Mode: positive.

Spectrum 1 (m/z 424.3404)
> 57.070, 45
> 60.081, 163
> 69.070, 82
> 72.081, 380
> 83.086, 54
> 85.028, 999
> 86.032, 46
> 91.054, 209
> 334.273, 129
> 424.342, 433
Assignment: Ion formula probably C25H46NO4+. Likely class: Fatty Acyls. Estimated probability 0.89. RT 302 s.
Assigned peaks: 424.342 precursor; 334.273 C21H36NO2+ (loss of C4H10O2); 91.054 C7H7+; 85.028 C4H5O2+; 83.086 C6H11+; 72.081 C4H10N+; 69.070 C5H9+; 60.081 C3H10N+; 57.070 C4H9+

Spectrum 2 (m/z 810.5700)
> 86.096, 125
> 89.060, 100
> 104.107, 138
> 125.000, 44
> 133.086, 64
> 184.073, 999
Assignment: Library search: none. No formula scored well. Small ions: 104.107 C5H14NO+, 89.060 C4H9O2+, 86.096 C5H12N+. RT 310 s.

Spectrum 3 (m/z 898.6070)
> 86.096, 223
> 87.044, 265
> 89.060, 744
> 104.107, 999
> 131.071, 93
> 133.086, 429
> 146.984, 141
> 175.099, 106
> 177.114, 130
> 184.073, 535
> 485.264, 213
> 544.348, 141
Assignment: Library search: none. No formula scored well. Small ions: 104.107 C5H14NO+, 89.060 C4H9O2+, 87.044 C4H7O2+, 86.096 C5H12N+. RT 311 s.

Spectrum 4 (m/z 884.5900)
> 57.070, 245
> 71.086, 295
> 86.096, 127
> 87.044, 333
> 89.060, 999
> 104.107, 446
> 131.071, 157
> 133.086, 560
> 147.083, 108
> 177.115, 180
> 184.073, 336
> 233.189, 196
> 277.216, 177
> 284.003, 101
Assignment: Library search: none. No formula scored well. Small ions: 131.071 C6H11O3+, 104.107 C5H14NO+, 89.060 C4H9O2+, 87.044 C4H7O2+, 86.096 C5H12N+, 71.086 C5H11+, 57.070 C4H9+. RT 313 s.

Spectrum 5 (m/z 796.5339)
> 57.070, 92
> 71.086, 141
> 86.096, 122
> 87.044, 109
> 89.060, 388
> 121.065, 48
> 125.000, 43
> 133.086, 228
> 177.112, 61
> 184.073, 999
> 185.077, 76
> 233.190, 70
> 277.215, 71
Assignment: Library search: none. No formula scored well. Small ions: 89.060 C4H9O2+, 87.044 C4H7O2+, 86.096 C5H12N+, 71.086 C5H11+, 57.070 C4H9+. RT 314 s.

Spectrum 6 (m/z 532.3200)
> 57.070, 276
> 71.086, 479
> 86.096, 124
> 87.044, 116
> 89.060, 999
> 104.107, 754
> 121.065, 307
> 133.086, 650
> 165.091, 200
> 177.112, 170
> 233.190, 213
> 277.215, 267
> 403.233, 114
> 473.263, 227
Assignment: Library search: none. No formula scored well. Small ions: 104.107 C5H14NO+, 89.060 C4H9O2+, 87.044 C4H7O2+, 86.096 C5H12N+, 71.086 C5H11+, 57.070 C4H9+. RT 314 s.

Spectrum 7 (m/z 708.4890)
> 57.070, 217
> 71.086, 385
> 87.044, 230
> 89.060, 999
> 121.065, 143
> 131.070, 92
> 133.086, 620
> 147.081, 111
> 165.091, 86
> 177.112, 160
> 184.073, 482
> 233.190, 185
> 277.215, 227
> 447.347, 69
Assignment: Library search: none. No formula scored well. Small ions: 89.060 C4H9O2+, 87.044 C4H7O2+, 71.086 C5H11+, 57.070 C4H9+. RT 315 s.

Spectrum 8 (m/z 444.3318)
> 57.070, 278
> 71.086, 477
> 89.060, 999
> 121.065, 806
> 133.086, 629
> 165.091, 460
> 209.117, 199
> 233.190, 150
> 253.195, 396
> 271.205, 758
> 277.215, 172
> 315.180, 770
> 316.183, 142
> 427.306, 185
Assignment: Ion formula probably C24H46NO6+. Estimated probability 0.52. RT 316 s.
Chance of each structure for C24H42O6 [M+NH4]+: CC(C)(C)CC(C)(C)c1ccc(OCCOCCOCCOCCOCCO)cc1, p=0.13; other, p=0.87
Assigned peaks: 427.306 C24H43O6+ (loss of NH3); 315.180 C16H27O6+; 233.190 C16H25O+; 209.117 C12H17O3+; 165.091 C10H13O2+; 121.065 C8H9O+; 71.086 C5H11+; 57.070 C4H9+

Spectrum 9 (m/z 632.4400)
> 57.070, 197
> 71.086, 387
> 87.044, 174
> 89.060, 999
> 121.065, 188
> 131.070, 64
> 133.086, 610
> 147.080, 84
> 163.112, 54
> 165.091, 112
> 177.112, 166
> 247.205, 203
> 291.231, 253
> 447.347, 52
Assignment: C33H62NO10+; most likely C33H58O10 as [M+NH4]+. No structure assigned. Estimated probability 0.90. RT 317 s.
Assigned peaks: 291.231 C19H31O2+; 247.205 C17H27O+; 177.112 C8H17O4+; 165.091 C10H13O2+; 163.112 C11H15O+; 147.080 C10H11O+; 133.086 C6H13O3+; 131.070 C6H11O3+; 121.065 C8H9O+; 89.060 C4H9O2+; 87.044 C4H7O2+; 71.086 C5H11+; 57.070 C4H9+

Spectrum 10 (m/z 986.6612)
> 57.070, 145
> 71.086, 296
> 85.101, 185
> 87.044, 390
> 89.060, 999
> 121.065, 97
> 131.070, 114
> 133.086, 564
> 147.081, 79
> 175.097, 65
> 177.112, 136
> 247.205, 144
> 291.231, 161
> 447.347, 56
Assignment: Tentatively CCCCCCCCCc1ccc(OCCOCCOCCOCCOCCOCCOCCOCCOCCOCCOCCOCCOCCOCCOCCOCCOCCO)cc1 or a related isomer (C49H92O18, [M+NH4]+). Estimated probability 0.52. RT 318 s.
Chance of each structure for C49H92O18 [M+NH4]+: CCCCCCCCCc1ccc(OCCOCCOCCOCCOCCOCCOCCOCCOCCOCCOCCOCCOCCOCCOCCOCCOCCO)cc1, p=0.37; CCCCCCC(C)(C)c1ccc(OCCOCCOCCOCCOCCOCCOCCOCCOCCOCCOCCOCCOCCOCCOCCOCCOCCO)cc1, p=0.08; CCCCCC(C)(CC)c1ccc(OCCOCCOCCOCCOCCOCCOCCOCCOCCOCCOCCOCCOCCOCCOCCOCCOCCO)cc1, p=0.07; other, p=0.48
Assigned peaks: 447.347 C28H47O4+; 291.231 C19H31O2+; 247.205 C17H27O+; 177.112 C8H17O4+; 175.097 C8H15O4+; 147.081 C10H11O+; 133.086 C6H13O3+; 131.070 C6H11O3+; 121.065 C8H9O+; 89.060 C4H9O2+; 87.044 C4H7O2+; 85.101 C6H13+; 71.086 C5H11+; 57.070 C4H9+

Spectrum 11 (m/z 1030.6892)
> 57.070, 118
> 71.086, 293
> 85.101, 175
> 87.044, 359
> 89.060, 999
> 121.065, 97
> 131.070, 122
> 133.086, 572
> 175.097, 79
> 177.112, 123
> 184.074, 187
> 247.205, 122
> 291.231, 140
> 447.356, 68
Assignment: Likely CCCCCCCCCc1ccc(OCCOCCOCCOCCOCCOCCOCCOCCOCCOCCOCCOCCOCCOCCOCCOCCOCCOCCO)cc1 (C51H96O19, [M+NH4]+). Estimated probability 0.73. RT 318 s.
Chance of each structure for C51H96O19 [M+NH4]+: CCCCCCCCCc1ccc(OCCOCCOCCOCCOCCOCCOCCOCCOCCOCCOCCOCCOCCOCCOCCOCCOCCOCCO)cc1, p=0.73; other, p=0.27
Assigned peaks: 291.231 C19H31O2+ (piece *CCOCCOc1ccc(CCCCCCCCC)cc1); 247.205 C17H27O+ (piece *CCOc1ccc(CCCCCCCCC)cc1); 184.074 C9H12O4+•; 177.112 C8H17O4+ (piece *CCOCCOCCOCCO); 175.097 C8H15O4+; 133.086 C6H13O3+ (piece *CCOCCOCCO); 131.070 C6H11O3+; 121.065 C8H9O+; 89.060 C4H9O2+ (piece *CCOCCO); 87.044 C4H7O2+; 85.101 C6H13+ (piece *CCCCCC); 71.086 C5H11+ (piece *CCCCC); 57.070 C4H9+ (piece *CCCC)

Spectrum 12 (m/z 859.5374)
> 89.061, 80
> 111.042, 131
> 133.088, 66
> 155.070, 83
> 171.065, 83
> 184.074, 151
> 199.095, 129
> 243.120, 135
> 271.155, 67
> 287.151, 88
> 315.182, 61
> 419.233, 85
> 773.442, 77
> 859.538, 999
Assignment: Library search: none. No formula scored well. Small ions: 89.061 C4H9O2+. RT 318 s.

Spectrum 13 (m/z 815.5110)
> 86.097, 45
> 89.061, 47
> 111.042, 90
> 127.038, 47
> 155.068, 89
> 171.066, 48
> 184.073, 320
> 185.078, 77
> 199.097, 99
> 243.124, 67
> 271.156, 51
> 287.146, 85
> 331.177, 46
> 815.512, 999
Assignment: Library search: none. No formula scored well. Small ions: 89.061 C4H9O2+, 86.097 C5H12N+. RT 319 s.

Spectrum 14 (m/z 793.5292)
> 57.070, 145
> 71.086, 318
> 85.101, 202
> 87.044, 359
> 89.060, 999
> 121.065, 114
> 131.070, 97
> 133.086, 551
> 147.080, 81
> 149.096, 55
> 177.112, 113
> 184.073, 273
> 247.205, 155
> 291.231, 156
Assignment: Tentatively CCCCCCCCCc1ccc(OCCOCCOCCOCCOCCOCCOCCOCCOCCOCCOCCOCCOCCO)cc1 or a related isomer (C41H76O14, [M+H]+). Likely class: Phenol ethers. Estimated probability 0.52. RT 319 s.
Chance of each structure for C41H76O14 [M+H]+: CCCCCCCCCc1ccc(OCCOCCOCCOCCOCCOCCOCCOCCOCCOCCOCCOCCOCCO)cc1, p=0.31; CCC(C)CCC(CC)c1ccc(OCCOCCOCCOCCOCCOCCOCCOCCOCCOCCOCCOCCOCCO)cc1, p=0.05; CCCCCCC(C)(C)c1ccc(OCCOCCOCCOCCOCCOCCOCCOCCOCCOCCOCCOCCOCCO)cc1, p=0.03; other, p=0.61
Assigned peaks: 291.231 C19H31O2+; 247.205 C17H27O+; 184.073 C9H12O4+•; 177.112 C8H17O4+; 149.096 C10H13O+; 147.080 C10H11O+; 133.086 C6H13O3+; 131.070 C6H11O3+; 121.065 C8H9O+; 89.060 C4H9O2+; 87.044 C4H7O2+; 85.101 C6H13+; 71.086 C5H11+; 57.070 C4H9+

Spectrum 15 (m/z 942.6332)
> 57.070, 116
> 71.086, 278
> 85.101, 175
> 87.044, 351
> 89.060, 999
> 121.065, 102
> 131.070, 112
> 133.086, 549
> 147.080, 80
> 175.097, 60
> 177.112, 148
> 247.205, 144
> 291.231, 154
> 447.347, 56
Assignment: Tentatively CCCCCCCCCc1ccc(OCCOCCOCCOCCOCCOCCOCCOCCOCCOCCOCCOCCOCCOCCOCCOCCO)cc1 or a related isomer (C47H88O17, [M+NH4]+). Estimated probability 0.52. RT 319 s.
Chance of each structure for C47H88O17 [M+NH4]+: CCCCCCCCCc1ccc(OCCOCCOCCOCCOCCOCCOCCOCCOCCOCCOCCOCCOCCOCCOCCOCCO)cc1, p=0.37; CCCCCCC(C)(C)c1ccc(OCCOCCOCCOCCOCCOCCOCCOCCOCCOCCOCCOCCOCCOCCOCCOCCO)cc1, p=0.07; CCCCCC(C)(CC)c1ccc(OCCOCCOCCOCCOCCOCCOCCOCCOCCOCCOCCOCCOCCOCCOCCOCCO)cc1, p=0.06; CCCC(C)(CC(C)C)c1ccc(OCCOCCOCCOCCOCCOCCOCCOCCOCCOCCOCCOCCOCCOCCOCCOCCO)cc1, p=0.06; other, p=0.44
Assigned peaks: 447.347 C28H47O4+; 291.231 C19H31O2+; 247.205 C17H27O+; 177.112 C8H17O4+; 175.097 C8H15O4+; 147.080 C10H11O+; 133.086 C6H13O3+; 131.070 C6H11O3+; 121.065 C8H9O+; 89.060 C4H9O2+; 87.044 C4H7O2+; 85.101 C6H13+; 71.086 C5H11+; 57.070 C4H9+

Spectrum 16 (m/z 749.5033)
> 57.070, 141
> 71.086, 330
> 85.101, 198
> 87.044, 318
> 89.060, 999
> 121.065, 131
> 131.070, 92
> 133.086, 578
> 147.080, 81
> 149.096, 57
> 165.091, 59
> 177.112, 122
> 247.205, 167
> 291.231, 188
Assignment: Tentatively CCCCCCCCCc1ccc(OCCOCCOCCOCCOCCOCCOCCOCCOCCOCCOCCOCCO)cc1 or a related isomer (C39H72O13, [M+H]+). Estimated probability 0.52. RT 319 s.
Chance of each structure for C39H72O13 [M+H]+: CCCCCCCCCc1ccc(OCCOCCOCCOCCOCCOCCOCCOCCOCCOCCOCCOCCO)cc1, p=0.38; other, p=0.62
Assigned peaks: 291.231 C19H31O2+; 247.205 C17H27O+; 177.112 C8H17O4+; 165.091 C10H13O2+; 149.096 C10H13O+; 147.080 C10H11O+; 133.086 C6H13O3+; 131.070 C6H11O3+; 121.065 C8H9O+; 89.060 C4H9O2+; 87.044 C4H7O2+; 85.101 C6H13+; 71.086 C5H11+; 57.070 C4H9+

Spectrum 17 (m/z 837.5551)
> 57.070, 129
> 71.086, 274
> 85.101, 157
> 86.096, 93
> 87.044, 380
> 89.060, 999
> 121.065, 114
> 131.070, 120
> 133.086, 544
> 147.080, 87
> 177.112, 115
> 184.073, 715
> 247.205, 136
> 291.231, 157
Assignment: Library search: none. No formula scored well. Small ions: 89.060 C4H9O2+, 87.044 C4H7O2+, 86.096 C5H12N+, 85.101 C6H13+, 71.086 C5H11+, 57.070 C4H9+. RT 320 s.

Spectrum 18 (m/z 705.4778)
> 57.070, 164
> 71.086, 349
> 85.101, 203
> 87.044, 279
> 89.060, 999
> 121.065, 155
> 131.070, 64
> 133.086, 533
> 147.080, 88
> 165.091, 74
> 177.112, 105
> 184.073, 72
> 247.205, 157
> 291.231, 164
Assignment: Tentatively CCCCCCCCCc1ccc(OCCOCCOCCOCCOCCOCCOCCOCCOCCOCCOCCO)cc1 or a related isomer (C37H68O12, [M+H]+). Likely class: Phenol ethers. Estimated probability 0.52. RT 320 s.
Chance of each structure for C37H68O12 [M+H]+: CCCCCCCCCc1ccc(OCCOCCOCCOCCOCCOCCOCCOCCOCCOCCOCCO)cc1, p=0.30; other, p=0.70
Assigned peaks: 291.231 C19H31O2+; 247.205 C17H27O+; 177.112 C8H17O4+; 165.091 C10H13O2+; 147.080 C10H11O+; 133.086 C6H13O3+; 131.070 C6H11O3+; 121.065 C8H9O+; 89.060 C4H9O2+; 87.044 C4H7O2+; 85.101 C6H13+; 71.086 C5H11+; 57.070 C4H9+

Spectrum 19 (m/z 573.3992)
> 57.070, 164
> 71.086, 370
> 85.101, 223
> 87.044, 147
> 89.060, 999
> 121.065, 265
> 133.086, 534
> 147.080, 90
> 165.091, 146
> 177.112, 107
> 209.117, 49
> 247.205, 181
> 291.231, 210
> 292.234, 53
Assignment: Tentatively CCCCCCCCCc1ccc(OCCOCCOCCOCCOCCOCCOCCOCCO)cc1 or a related isomer (C31H56O9, [M+H]+). Likely class: Phenol ethers. Estimated probability 0.52. RT 320 s.
Chance of each structure for C31H56O9 [M+H]+: CCCCCCCCCc1ccc(OCCOCCOCCOCCOCCOCCOCCOCCO)cc1, p=0.25; CCCCCCC(C)(C)c1ccc(OCCOCCOCCOCCOCCOCCOCCOCCO)cc1, p=0.06; CCC(C)CCC(CC)c1ccc(OCCOCCOCCOCCOCCOCCOCCOCCO)cc1, p=0.03; other, p=0.66
Assigned peaks: 291.231 C19H31O2+; 247.205 C17H27O+; 209.117 C12H17O3+; 165.091 C10H13O2+; 147.080 C10H11O+; 121.065 C8H9O+; 87.044 C4H7O2+; 85.101 C6H13+; 71.086 C5H11+; 57.070 C4H9+

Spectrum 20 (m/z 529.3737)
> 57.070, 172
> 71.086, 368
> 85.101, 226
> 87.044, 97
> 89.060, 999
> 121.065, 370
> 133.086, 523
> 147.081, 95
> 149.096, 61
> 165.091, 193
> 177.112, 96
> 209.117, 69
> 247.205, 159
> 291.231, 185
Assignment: C29H53O8+; most likely C29H52O8 as [M+H]+. No structure assigned. Estimated probability 0.97. RT 322 s.
Chance of each structure for C29H52O8 [M+H]+: CCCCCCCCCc1ccc(OCCOCCOCCOCCOCCOCCOCCO)cc1, p=0.22; CCCCCCC(C)(C)c1ccc(OCCOCCOCCOCCOCCOCCOCCO)cc1, p=0.15; other, p=0.63
Assigned peaks: 291.231 C19H31O2+; 247.205 C17H27O+; 209.117 C12H17O3+; 165.091 C10H13O2+; 149.096 C10H13O+; 147.081 C10H11O+; 121.065 C8H9O+; 87.044 C4H7O2+; 85.101 C6H13+; 71.086 C5H11+; 57.070 C4H9+

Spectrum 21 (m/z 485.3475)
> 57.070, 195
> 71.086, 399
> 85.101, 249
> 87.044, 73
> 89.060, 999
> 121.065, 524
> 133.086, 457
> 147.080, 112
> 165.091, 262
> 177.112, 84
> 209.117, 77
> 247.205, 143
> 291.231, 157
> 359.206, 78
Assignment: Tentatively CCCCCCCCCc1ccc(OCCOCCOCCOCCOCCOCCO)cc1 or a related isomer (C27H48O7, [M+H]+). Likely class: Phenol ethers. Estimated probability 0.53. RT 322 s.
Chance of each structure for C27H48O7 [M+H]+: CCCCCCCCCc1ccc(OCCOCCOCCOCCOCCOCCO)cc1, p=0.32; CCCCCCC(C)(C)c1ccc(OCCOCCOCCOCCOCCOCCO)cc1, p=0.12; CCC(C)CCC(CC)c1ccc(OCCOCCOCCOCCOCCOCCO)cc1, p=0.04; other, p=0.52
Assigned peaks: 359.206 C18H31O7+; 291.231 C19H31O2+; 247.205 C17H27O+; 209.117 C12H17O3+; 165.091 C10H13O2+; 147.080 C10H11O+; 121.065 C8H9O+; 87.044 C4H7O2+; 85.101 C6H13+; 71.086 C5H11+; 57.070 C4H9+

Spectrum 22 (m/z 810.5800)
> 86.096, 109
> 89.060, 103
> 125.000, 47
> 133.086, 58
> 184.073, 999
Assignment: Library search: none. No formula scored well. Small ions: 89.060 C4H9O2+, 86.096 C5H12N+. RT 323 s.

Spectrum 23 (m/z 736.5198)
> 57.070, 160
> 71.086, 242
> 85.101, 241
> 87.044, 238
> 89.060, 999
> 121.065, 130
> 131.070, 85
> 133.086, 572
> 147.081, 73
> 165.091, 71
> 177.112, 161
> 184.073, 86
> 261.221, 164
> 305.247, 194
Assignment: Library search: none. No formula scored well. Small ions: 89.060 C4H9O2+, 87.044 C4H7O2+, 85.101 C6H13+, 71.086 C5H11+, 57.070 C4H9+. RT 324 s.

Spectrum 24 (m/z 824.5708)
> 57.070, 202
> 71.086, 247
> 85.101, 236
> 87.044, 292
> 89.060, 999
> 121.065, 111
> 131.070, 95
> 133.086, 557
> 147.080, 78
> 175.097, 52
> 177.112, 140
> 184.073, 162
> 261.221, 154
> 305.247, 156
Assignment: C42H82NO14+; most likely C42H78O14 as [M+NH4]+. No structure assigned. Estimated probability 0.87. RT 324 s.
Chance of each structure for C42H78O14 [M+NH4]+: CCCCCCCCCCc1ccc(OCCOCCOCCOCCOCCOCCOCCOCCOCCOCCOCCOCCOCCO)cc1 (in silico), p=0.19; other, p=0.81
Assigned peaks: 305.247 C20H33O2+; 261.221 C18H29O+; 184.073 C9H12O4+•; 177.112 C8H17O4+; 175.097 C8H15O4+; 147.080 C10H11O+; 133.086 C6H13O3+; 131.070 C6H11O3+; 121.065 C8H9O+; 89.060 C4H9O2+; 87.044 C4H7O2+; 85.101 C6H13+; 71.086 C5H11+; 57.070 C4H9+

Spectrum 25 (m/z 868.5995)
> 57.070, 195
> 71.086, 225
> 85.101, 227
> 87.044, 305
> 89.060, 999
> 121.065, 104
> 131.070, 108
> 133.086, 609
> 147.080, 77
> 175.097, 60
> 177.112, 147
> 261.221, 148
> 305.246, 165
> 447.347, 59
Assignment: Ion formula probably C44H86NO15+. Estimated probability 0.59. RT 324 s.
Chance of each structure for C44H82O15 [M+NH4]+: CCCCCCCCCCc1ccc(OCCOCCOCCOCCOCCOCCOCCOCCOCCOCCOCCOCCOCCOCCO)cc1 (in silico), p=0.22; other, p=0.78
Assigned peaks: 447.347 C28H47O4+; 305.246 C20H33O2+; 261.221 C18H29O+; 177.112 C8H17O4+; 175.097 C8H15O4+; 147.080 C10H11O+; 133.086 C6H13O3+; 131.070 C6H11O3+; 121.065 C8H9O+; 89.060 C4H9O2+; 87.044 C4H7O2+; 85.101 C6H13+; 71.086 C5H11+; 57.070 C4H9+

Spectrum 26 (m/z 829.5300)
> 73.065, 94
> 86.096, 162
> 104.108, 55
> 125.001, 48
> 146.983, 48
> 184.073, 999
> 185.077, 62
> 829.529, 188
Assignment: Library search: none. No formula scored well. Small ions: 104.108 C5H14NO+, 86.096 C5H12N+. RT 325 s.

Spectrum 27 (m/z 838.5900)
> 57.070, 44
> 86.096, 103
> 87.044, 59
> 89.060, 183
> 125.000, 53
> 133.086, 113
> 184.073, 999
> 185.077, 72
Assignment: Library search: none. No formula scored well. Small ions: 89.060 C4H9O2+, 87.044 C4H7O2+, 86.096 C5H12N+. RT 329 s.

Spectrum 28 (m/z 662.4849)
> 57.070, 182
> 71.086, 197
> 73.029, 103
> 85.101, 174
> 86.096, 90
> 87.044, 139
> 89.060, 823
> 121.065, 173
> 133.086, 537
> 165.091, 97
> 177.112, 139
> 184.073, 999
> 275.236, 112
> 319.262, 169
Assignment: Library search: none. No formula scored well. Small ions: 89.060 C4H9O2+, 87.044 C4H7O2+, 86.096 C5H12N+, 85.101 C6H13+, 73.029 C3H5O2+, 71.086 C5H11+, 57.070 C4H9+. RT 331 s.

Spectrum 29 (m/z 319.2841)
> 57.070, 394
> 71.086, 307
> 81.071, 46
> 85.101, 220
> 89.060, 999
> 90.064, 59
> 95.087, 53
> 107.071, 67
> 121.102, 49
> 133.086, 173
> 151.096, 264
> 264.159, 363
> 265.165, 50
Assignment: Likely Triethylene Glycol Monododecyl Ether, CCCCCCCCCCCCOCCOCCOCCO or a close isomer (C18H38O4, [M+H]+). Likely class: Organooxygen compounds. Estimated probability 0.75. RT 331 s.
Chance of each structure for C18H38O4 [M+H]+: Triethylene Glycol Monododecyl Ether, CCCCCCCCCCCCOCCOCCOCCO, p=0.75; other, p=0.25
Assigned peaks: 151.096 C6H15O4+; 121.102 C9H13+; 95.087 C7H11+; 85.101 C6H13+; 81.071 C6H9+; 71.086 C5H11+; 57.070 C4H9+

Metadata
Source: Homo sapiens
Acquired on: Q Exactive
Preparation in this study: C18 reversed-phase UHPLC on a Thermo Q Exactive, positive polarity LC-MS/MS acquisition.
Method: C18 RP-UHPLC, positive mode, Q Exactive
Material: blood plasma
Title: ONR HumanStudy
Keywords: Sleep
